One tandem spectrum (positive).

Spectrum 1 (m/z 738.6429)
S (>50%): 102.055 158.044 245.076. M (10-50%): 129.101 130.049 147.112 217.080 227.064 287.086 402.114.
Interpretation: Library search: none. No formula scored well. By mass alone: 147.112 C6H15N2O2+, 130.049 C5H8NO3+, 102.055 C4H8NO2+. RT = 3.9 min

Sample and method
Source given for the study: food metagenome
Mass spectrometer: maXis
Method: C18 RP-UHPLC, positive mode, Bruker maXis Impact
Material: african catfish
Food type: Catfish_cooked_NS_as_to_cooking_method
Setting: food
Extract: ethanol
Title: GFOP - Food subset - Ion Identity Networking
